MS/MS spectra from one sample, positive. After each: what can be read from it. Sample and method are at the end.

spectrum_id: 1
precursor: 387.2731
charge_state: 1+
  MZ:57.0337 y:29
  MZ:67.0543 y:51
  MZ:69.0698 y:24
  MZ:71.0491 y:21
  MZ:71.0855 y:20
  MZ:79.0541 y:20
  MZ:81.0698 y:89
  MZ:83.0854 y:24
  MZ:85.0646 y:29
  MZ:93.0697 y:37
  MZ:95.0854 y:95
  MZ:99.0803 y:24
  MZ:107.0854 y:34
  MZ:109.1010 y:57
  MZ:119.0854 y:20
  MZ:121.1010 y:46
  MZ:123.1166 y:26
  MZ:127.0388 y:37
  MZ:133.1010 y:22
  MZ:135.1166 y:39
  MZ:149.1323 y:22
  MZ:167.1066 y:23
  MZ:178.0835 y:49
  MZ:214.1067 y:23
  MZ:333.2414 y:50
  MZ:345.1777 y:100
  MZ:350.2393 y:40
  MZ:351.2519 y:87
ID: C21H39O6+; most likely C21H38O6 as [M+H]+. No structure assigned. (p = 0.86). Eluted at 289 s.
Assigned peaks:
  57.0337 = C3H5O+
  67.0543 = C5H7+
  69.0698 = C5H9+
  71.0491 = C4H7O+
  71.0855 = C5H11+
  79.0541 = C6H7+
  81.0698 = C6H9+
  83.0854 = C6H11+
  85.0646 = C5H9O+
  93.0697 = C7H9+
  95.0854 = C7H11+
  99.0803 = C6H11O+
  107.0854 = C8H11+
  109.1010 = C8H13+
  119.0854 = C9H11+
  123.1166 = C9H15+
  127.0388 = C6H7O3+
  133.1010 = C10H13+
  135.1166 = C10H15+
  149.1323 = C11H17+
  167.1066 = C10H15O2+
  333.2414 = C21H33O3+ (3 H2O lost)
  351.2519 = C21H35O4+ (2 H2O lost)

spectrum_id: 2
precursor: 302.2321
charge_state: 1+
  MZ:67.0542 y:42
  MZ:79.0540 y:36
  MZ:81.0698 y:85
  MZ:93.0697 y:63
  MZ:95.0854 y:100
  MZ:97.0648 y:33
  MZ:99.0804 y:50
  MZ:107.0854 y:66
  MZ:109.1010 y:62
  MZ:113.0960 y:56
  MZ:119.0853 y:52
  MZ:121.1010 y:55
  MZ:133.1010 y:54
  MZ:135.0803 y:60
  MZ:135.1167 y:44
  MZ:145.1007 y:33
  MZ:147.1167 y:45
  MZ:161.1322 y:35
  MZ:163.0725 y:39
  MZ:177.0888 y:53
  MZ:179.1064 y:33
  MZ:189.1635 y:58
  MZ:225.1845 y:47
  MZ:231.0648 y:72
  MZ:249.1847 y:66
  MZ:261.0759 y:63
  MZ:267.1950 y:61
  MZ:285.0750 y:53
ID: Tentative composition C16H32NO4+. (p = 0.79). Eluted at 263 s.
Assigned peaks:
  67.0542 = C5H7+
  79.0540 = C6H7+
  81.0698 = C6H9+
  93.0697 = C7H9+
  95.0854 = C7H11+
  97.0648 = C6H9O+
  99.0804 = C6H11O+
  107.0854 = C8H11+ (C8H21NO4 lost)
  109.1010 = C8H13+ (C8H19NO4 lost)
  113.0960 = C7H13O+ (C9H19NO3 lost)
  119.0853 = C9H11+ (C7H21NO4 lost)
  133.1010 = C10H13+ (C6H19NO4 lost)
  135.0803 = C9H11O+ (C7H21NO3 lost)
  135.1167 = C10H15+ (C6H17NO4 lost)
  145.1007 = C11H13+ (C5H19NO4 lost)
  147.1167 = C11H15+ (C5H17NO4 lost)
  161.1322 = C12H17+ (C4H15NO4 lost)
  189.1635 = C14H21+ (C2H11NO4 lost)
  225.1845 = C14H25O2+ (C2H7NO2 lost)
  249.1847 = C16H25O2+ (2 H2O + NH3 lost)
  267.1950 = C16H27O3+ (H2O + NH3 lost)

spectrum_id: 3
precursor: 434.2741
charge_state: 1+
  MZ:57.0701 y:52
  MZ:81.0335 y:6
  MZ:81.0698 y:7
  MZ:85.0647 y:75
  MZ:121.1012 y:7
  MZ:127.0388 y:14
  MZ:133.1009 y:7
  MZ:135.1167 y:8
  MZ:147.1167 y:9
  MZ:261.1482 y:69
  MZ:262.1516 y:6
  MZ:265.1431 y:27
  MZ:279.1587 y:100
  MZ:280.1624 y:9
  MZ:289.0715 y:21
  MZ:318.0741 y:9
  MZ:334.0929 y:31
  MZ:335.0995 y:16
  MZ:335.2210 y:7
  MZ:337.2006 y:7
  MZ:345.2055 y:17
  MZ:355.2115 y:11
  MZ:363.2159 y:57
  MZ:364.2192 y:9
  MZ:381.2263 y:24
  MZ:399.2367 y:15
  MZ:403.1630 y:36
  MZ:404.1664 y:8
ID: Tentative composition C21H40NO8+. This ion alone may not settle the call. Much of the strong signal is not assigned to this ion. Eluted at 243 s.

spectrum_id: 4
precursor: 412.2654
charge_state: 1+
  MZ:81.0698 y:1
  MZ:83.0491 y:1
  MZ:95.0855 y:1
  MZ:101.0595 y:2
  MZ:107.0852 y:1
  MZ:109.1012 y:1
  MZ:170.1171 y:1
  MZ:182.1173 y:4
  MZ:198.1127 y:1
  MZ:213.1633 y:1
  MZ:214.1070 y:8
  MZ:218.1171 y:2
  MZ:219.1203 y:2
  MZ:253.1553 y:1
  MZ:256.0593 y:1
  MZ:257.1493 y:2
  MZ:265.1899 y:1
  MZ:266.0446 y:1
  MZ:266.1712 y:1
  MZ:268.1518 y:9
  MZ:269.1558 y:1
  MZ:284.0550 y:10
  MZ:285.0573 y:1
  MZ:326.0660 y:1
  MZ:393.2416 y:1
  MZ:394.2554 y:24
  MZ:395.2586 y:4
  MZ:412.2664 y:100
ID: Mass differences fit H2O to 394.2554. Small ions: 101.0595 C5H9O2+. No formula scored well. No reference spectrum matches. Eluted at 243 s.

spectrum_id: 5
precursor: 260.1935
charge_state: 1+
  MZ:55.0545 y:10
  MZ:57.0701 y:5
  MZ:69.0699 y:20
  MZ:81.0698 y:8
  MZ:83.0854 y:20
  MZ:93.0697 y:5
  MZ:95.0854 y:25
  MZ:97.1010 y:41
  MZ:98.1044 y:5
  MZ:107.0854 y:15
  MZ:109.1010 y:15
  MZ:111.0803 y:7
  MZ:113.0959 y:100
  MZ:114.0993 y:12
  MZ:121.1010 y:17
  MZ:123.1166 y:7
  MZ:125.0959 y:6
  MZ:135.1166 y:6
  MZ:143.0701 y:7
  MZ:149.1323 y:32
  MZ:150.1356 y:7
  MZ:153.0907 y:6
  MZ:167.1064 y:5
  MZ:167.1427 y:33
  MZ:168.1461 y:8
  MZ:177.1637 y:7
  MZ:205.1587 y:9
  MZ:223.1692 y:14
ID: Small ions: 55.0545 C4H7+. No formula scored well. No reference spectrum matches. Eluted at 248 s.

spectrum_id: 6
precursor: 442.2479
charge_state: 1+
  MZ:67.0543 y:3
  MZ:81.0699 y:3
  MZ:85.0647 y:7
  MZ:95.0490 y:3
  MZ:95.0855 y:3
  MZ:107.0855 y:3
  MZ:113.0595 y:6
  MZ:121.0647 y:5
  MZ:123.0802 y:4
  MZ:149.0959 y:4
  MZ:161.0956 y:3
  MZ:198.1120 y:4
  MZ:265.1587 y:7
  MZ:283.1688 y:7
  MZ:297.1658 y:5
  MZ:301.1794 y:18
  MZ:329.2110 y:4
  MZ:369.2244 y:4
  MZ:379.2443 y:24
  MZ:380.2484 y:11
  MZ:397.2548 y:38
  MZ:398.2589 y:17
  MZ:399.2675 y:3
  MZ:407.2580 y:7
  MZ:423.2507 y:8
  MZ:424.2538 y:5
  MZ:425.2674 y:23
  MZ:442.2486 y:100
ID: Small ions: 149.0959 C10H13O+, 123.0802 C8H11O+, 121.0647 C8H9O+, 113.0595 C6H9O2+, 107.0855 C8H11+, 95.0855 C7H11+, 95.0490 C6H7O+, 85.0647 C5H9O+, 81.0699 C6H9+, 67.0543 C5H7+. No formula scored well. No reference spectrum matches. Eluted at 243 s.

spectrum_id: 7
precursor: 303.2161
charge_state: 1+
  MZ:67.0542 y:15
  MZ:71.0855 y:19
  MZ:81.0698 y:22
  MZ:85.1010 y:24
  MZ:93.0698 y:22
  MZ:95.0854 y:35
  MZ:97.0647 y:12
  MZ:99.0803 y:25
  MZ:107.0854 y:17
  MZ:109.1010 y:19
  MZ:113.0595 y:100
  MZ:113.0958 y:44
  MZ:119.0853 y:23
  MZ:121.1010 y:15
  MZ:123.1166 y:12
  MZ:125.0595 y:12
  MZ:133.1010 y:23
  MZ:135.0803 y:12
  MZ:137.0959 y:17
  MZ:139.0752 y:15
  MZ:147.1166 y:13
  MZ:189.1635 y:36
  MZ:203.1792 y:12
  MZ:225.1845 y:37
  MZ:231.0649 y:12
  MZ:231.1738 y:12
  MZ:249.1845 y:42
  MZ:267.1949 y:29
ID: C16H31O5+; most likely C16H30O5 as [M+H]+. No structure assigned. (p = 0.85). Eluted at 262 s.
Assigned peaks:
  67.0542 = C5H7+
  71.0855 = C5H11+
  81.0698 = C6H9+
  85.1010 = C6H13+
  93.0698 = C7H9+
  95.0854 = C7H11+
  97.0647 = C6H9O+
  99.0803 = C6H11O+
  107.0854 = C8H11+ (C8H20O5 lost)
  109.1010 = C8H13+ (C8H18O5 lost)
  113.0595 = C6H9O2+ (C10H22O3 lost)
  113.0958 = C7H13O+ (C9H18O4 lost)
  119.0853 = C9H11+ (C7H20O5 lost)
  123.1166 = C9H15+ (C7H16O5 lost)
  125.0595 = C7H9O2+ (C9H22O3 lost)
  133.1010 = C10H13+ (C6H18O5 lost)
  135.0803 = C9H11O+ (C7H20O4 lost)
  137.0959 = C9H13O+ (C7H18O4 lost)
  139.0752 = C8H11O2+ (C8H20O3 lost)
  147.1166 = C11H15+ (C5H16O5 lost)
  189.1635 = C14H21+ (C2H10O5 lost)
  203.1792 = C15H23+ (CH8O5 lost)
  225.1845 = C14H25O2+ (C2H6O3 lost)
  231.1738 = C16H23O+ (H8O4 lost)
  249.1845 = C16H25O2+ (3 H2O lost)
  267.1949 = C16H27O3+ (2 H2O lost)

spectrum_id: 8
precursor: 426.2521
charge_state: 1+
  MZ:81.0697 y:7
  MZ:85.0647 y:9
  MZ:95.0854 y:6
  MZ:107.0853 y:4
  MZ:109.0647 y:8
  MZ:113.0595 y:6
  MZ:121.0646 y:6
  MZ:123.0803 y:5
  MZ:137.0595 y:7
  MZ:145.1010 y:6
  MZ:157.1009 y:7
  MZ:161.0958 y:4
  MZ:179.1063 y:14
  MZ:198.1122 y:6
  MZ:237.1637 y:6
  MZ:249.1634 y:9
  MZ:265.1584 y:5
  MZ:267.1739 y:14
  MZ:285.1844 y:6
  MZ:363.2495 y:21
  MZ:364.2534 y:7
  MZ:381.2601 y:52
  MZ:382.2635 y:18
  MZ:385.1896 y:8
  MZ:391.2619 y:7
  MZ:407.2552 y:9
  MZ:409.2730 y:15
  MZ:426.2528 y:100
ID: Small ions: 157.1009 C12H13+, 145.1010 C11H13+, 137.0595 C8H9O2+, 123.0803 C8H11O+, 121.0646 C8H9O+, 113.0595 C6H9O2+, 109.0647 C7H9O+, 107.0853 C8H11+, 95.0854 C7H11+, 85.0647 C5H9O+, 81.0697 C6H9+. No formula scored well. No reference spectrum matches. Eluted at 270 s.

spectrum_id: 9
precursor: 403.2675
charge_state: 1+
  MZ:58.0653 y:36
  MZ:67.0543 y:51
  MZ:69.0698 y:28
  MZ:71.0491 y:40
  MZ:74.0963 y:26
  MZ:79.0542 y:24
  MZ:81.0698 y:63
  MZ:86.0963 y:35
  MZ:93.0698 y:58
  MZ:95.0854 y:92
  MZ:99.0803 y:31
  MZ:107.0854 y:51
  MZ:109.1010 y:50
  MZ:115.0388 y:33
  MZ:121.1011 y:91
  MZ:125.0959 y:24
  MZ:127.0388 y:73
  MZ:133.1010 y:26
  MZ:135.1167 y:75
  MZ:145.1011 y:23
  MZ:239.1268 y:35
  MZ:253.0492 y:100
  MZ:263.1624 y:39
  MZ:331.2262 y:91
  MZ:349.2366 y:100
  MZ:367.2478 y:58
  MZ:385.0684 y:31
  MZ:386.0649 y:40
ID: Mass differences fit 2 H2O to 367.2478, 3 H2O to 349.2366. Small ions: 145.1011 C11H13+, 135.1167 C10H15+, 133.1010 C10H13+, 127.0388 C6H7O3+, 125.0959 C8H13O+, 115.0388 C5H7O3+, 109.1010 C8H13+, 107.0854 C8H11+, 99.0803 C6H11O+, 95.0854 C7H11+, 93.0698 C7H9+, 86.0963 C5H12N+, 81.0698 C6H9+, 79.0542 C6H7+, 74.0963 C4H12N+, 71.0491 C4H7O+, 69.0698 C5H9+, 67.0543 C5H7+, 58.0653 C3H8N+. No formula scored well. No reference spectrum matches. Eluted at 247 s.

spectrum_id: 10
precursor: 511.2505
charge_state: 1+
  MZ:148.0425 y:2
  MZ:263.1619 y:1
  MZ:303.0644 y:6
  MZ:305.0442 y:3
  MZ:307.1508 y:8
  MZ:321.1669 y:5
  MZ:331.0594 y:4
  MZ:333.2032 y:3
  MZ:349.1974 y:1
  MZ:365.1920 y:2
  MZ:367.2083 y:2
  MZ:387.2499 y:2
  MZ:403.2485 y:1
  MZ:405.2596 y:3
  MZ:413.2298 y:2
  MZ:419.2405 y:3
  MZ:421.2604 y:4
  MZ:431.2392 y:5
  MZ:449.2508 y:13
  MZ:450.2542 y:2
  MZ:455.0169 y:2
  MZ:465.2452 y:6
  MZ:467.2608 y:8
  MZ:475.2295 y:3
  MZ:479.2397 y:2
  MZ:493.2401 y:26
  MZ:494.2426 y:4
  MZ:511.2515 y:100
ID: Tentative composition C24H40NaO10+. (p = 0.80). Eluted at 268 s.
Assigned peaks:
  263.1619 = C14H24NaO3+
  307.1508 = C15H24NaO5+
  321.1669 = C16H26NaO5+ (C8H14O5 lost)
  333.2032 = C18H30NaO4+ (C6H10O6 lost)
  349.1974 = C18H30NaO5+ (C6H10O5 lost)
  365.1920 = C18H30NaO6+ (C6H10O4 lost)
  367.2083 = C18H32NaO6+ (C6H8O4 lost)
  387.2499 = C22H36NaO4+ (C2H4O6 lost)
  405.2596 = C22H38NaO5+ (C2H2O5 lost)
  419.2405 = C22H36NaO6+ (C2H4O4 lost)
  431.2392 = C23H36NaO6+ (CH4O4 lost)
  449.2508 = C23H38NaO7+ (CH2O3 lost)
  465.2452 = C23H38NaO8+ (CH2O2 lost)
  467.2608 = C23H40NaO8+ (CO2 lost)
  493.2401 = C24H38NaO9+ (H2O lost)
  511.2515 = C24H40NaO10+ precursor

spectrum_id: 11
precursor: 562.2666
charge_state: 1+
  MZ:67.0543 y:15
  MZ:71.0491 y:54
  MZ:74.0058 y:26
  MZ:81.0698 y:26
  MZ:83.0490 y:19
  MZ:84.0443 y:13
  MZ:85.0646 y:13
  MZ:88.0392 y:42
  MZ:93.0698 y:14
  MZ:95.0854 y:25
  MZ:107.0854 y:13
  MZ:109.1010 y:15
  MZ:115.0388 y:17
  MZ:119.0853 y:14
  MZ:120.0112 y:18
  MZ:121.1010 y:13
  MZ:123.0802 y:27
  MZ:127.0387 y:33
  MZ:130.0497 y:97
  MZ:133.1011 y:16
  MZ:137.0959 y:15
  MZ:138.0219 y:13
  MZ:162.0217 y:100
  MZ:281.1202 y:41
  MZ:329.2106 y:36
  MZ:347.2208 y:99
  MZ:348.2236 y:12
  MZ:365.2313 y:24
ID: Small ions: 137.0959 C9H13O+, 133.1011 C10H13+, 130.0497 C5H8NO3+, 127.0387 C6H7O3+, 123.0802 C8H11O+, 119.0853 C9H11+, 115.0388 C5H7O3+, 109.1010 C8H13+, 107.0854 C8H11+, 95.0854 C7H11+, 93.0698 C7H9+, 88.0392 C3H6NO2+, 85.0646 C5H9O+, 84.0443 C4H6NO+, 83.0490 C5H7O+, 81.0698 C6H9+, 71.0491 C4H7O+, 67.0543 C5H7+. Tentative formulas, best first: C26H44NO10S+, score 0.26. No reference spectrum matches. Eluted at 254 s.

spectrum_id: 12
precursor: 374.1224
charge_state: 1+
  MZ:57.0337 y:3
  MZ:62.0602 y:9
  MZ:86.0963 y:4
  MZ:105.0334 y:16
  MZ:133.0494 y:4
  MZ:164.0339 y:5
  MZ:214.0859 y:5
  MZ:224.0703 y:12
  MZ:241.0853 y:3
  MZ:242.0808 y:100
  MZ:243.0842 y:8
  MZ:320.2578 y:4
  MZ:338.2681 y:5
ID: C19H20NO7+; most likely C19H19NO7 as [M+H]+. No structure assigned. (p = 0.76). Eluted at 242 s.
Assigned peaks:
  62.0602 = C2H8NO+
  86.0963 = C5H12N+
  105.0334 = C7H5O+
  133.0494 = C5H9O4+
  164.0339 = C8H6NO3+
  214.0859 = C13H12NO2+ (C6H8O5 lost)
  224.0703 = C14H10NO2+ (C5H10O5 lost)
  242.0808 = C14H12NO3+ (C5H8O4 lost)

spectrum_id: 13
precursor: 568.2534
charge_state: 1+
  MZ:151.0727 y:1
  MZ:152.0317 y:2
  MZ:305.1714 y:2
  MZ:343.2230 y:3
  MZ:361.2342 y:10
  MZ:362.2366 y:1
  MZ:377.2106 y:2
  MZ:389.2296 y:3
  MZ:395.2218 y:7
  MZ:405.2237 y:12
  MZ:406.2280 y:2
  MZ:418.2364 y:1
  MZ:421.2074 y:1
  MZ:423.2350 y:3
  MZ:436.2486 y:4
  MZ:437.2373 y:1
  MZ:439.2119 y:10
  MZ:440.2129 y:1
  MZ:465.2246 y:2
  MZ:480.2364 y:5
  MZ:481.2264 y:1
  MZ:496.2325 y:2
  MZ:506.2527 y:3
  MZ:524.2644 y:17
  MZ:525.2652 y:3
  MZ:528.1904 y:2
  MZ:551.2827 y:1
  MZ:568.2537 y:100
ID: Mass differences fit CO2 to 524.2644, C5H7NO3 to 439.2119. Tentative formulas, best first: C26H43NNaO9S+, score 0.20. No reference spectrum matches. Eluted at 284 s.

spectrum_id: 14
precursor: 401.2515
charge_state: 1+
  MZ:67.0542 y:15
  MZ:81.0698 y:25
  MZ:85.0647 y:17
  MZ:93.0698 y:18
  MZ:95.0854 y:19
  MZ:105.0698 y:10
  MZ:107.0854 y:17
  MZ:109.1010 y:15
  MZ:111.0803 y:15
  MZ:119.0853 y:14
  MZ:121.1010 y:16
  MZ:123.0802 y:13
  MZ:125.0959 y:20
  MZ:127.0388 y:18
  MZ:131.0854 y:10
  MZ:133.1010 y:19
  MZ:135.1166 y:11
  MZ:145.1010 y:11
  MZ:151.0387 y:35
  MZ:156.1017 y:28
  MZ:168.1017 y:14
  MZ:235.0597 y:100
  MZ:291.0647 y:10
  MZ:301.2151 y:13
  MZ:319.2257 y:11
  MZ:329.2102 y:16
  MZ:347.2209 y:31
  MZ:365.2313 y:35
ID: C21H37O7+; most likely C21H36O7 as [M+H]+. No structure assigned. (p = 0.76). Eluted at 267 s.
Assigned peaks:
  67.0542 = C5H7+
  81.0698 = C6H9+
  85.0647 = C5H9O+
  93.0698 = C7H9+
  95.0854 = C7H11+
  105.0698 = C8H9+
  107.0854 = C8H11+
  109.1010 = C8H13+
  111.0803 = C7H11O+
  119.0853 = C9H11+
  123.0802 = C8H11O+
  125.0959 = C8H13O+
  127.0388 = C6H7O3+
  131.0854 = C10H11+
  133.1010 = C10H13+
  135.1166 = C10H15+
  145.1010 = C11H13+
  151.0387 = C8H7O3+
  301.2151 = C20H29O2+ (CH8O5 lost)
  319.2257 = C20H31O3+ (CH6O4 lost)
  329.2102 = C21H29O3+ (H8O4 lost)
  347.2209 = C21H31O4+ (3 H2O lost)
  365.2313 = C21H33O5+ (2 H2O lost)

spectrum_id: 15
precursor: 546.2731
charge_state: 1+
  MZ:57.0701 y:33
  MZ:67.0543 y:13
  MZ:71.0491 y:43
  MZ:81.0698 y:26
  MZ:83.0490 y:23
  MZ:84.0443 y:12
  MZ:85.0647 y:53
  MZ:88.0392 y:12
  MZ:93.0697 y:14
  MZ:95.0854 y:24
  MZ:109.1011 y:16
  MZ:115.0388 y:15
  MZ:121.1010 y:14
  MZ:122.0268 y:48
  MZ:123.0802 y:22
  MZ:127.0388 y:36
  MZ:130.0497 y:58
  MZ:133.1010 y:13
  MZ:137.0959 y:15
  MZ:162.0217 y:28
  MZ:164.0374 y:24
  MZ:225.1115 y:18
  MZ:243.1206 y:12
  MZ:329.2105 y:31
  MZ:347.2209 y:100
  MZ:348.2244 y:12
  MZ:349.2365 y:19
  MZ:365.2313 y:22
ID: Small ions: 137.0959 C9H13O+, 133.1010 C10H13+, 130.0497 C5H8NO3+, 127.0388 C6H7O3+, 123.0802 C8H11O+, 115.0388 C5H7O3+, 109.1011 C8H13+, 95.0854 C7H11+, 93.0697 C7H9+, 88.0392 C3H6NO2+, 85.0647 C5H9O+, 84.0443 C4H6NO+, 83.0490 C5H7O+, 81.0698 C6H9+, 71.0491 C4H7O+, 67.0543 C5H7+, 57.0701 C4H9+. Tentative formulas, best first: C26H44NO9S+, score 0.39. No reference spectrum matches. Eluted at 281 s.

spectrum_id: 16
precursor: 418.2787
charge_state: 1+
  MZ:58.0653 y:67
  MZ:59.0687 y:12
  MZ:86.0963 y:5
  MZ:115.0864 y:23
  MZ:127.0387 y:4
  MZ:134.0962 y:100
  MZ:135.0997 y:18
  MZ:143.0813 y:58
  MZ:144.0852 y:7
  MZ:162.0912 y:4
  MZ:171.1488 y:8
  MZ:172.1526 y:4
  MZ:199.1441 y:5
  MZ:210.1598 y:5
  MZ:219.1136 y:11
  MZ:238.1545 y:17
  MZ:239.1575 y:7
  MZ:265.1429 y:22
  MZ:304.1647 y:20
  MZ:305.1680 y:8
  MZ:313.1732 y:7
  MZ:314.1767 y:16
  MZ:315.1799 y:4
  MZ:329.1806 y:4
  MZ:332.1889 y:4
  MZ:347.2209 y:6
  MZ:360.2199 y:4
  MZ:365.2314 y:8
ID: Tentative composition C21H40NO7+. A better scan would help confirm this. Eluted at 275 s.

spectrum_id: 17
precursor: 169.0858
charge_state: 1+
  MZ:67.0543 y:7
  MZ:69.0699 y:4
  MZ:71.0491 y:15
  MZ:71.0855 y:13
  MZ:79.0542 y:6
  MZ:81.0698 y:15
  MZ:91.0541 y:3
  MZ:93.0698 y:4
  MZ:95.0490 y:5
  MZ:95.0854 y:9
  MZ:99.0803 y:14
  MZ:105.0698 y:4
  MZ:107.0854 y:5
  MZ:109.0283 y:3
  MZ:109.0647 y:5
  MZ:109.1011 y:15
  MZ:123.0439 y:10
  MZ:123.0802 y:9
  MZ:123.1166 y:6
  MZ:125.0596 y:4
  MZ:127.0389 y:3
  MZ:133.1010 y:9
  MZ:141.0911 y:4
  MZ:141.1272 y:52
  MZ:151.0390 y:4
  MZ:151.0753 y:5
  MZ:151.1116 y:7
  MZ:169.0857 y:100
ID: The ion is C9H13O3+. (p = 0.99). Eluted at 245 s.
Assigned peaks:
  67.0543 = C5H7+ (C4H6O3 lost)
  69.0699 = C5H9+ (C4H4O3 lost)
  71.0491 = C4H7O+ (C5H6O2 lost)
  71.0855 = C5H11+ (C4H2O3 lost)
  79.0542 = C6H7+ (C3H6O3 lost)
  81.0698 = C6H9+ (C3H4O3 lost)
  91.0541 = C7H7+ (C2H6O3 lost)
  93.0698 = C7H9+ (C2H4O3 lost)
  95.0490 = C6H7O+ (C3H6O2 lost)
  95.0854 = C7H11+ (C2H2O3 lost)
  99.0803 = C6H11O+ (C3H2O2 lost)
  105.0698 = C8H9+ (CH2O2 + H2O lost)
  107.0854 = C8H11+ (CH2O3 lost)
  109.0283 = C6H5O2+ (C3H8O lost)
  109.0647 = C7H9O+ (C2H4O2 lost)
  123.0439 = C7H7O2+ (C2H6O lost)
  123.0802 = C8H11O+ (CH2O2 lost)
  125.0596 = C7H9O2+ (C2H4O lost)
  127.0389 = C6H7O3+ (C3H6 lost)
  141.0911 = C8H13O2+ (CO lost)
  151.0753 = C9H11O2+ (H2O lost)
  169.0857 = C9H13O3+ precursor

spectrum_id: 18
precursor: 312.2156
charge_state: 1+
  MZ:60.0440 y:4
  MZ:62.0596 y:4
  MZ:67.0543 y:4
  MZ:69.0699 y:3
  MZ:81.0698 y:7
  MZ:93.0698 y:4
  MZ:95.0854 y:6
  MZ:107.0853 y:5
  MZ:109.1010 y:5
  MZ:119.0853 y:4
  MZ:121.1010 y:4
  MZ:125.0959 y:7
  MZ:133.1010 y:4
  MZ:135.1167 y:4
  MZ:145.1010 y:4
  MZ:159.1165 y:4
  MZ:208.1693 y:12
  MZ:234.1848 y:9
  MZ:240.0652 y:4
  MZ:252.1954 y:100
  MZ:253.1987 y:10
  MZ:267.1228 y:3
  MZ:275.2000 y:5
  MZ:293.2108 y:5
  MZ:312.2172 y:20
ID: The ion is C17H30NO4+. A better scan would help confirm this. (p = 0.94). Eluted at 256 s.
Assigned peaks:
  81.0698 = C6H9+
  95.0854 = C7H11+
  107.0853 = C8H11+
  109.1010 = C8H13+
  125.0959 = C8H13O+ (C9H17NO3 lost)
  133.1010 = C10H13+ (C7H17NO4 lost)
  135.1167 = C10H15+ (C7H15NO4 lost)
  145.1010 = C11H13+ (C6H17NO4 lost)
  208.1693 = C13H22NO+ (C4H8O3 lost)
  234.1848 = C15H24NO+ (C2H6O3 lost)
  252.1954 = C15H26NO2+ (C2H4O2 lost)
  312.2172 = C17H30NO4+ precursor

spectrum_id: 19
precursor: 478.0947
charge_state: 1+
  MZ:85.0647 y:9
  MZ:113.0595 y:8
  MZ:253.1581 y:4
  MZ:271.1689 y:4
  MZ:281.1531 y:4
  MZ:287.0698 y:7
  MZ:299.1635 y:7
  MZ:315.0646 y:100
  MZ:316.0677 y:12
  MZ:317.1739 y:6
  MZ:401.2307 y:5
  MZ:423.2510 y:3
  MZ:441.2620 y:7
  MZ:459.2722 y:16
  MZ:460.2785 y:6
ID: Small ions: 113.0595 C6H9O2+, 85.0647 C5H9O+. No formula scored well. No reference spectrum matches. Eluted at 251 s.

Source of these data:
Species: Alternaria
MS platform: Q Exactive
Study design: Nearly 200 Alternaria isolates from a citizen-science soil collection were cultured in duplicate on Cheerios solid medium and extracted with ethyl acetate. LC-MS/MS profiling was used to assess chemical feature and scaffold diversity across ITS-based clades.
Extract: ethyl acetate
Method: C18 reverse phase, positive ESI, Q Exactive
Material: fungal culture extract
Time: 3 weeks
Data set: Chemical and Genetic Fungal Diversity
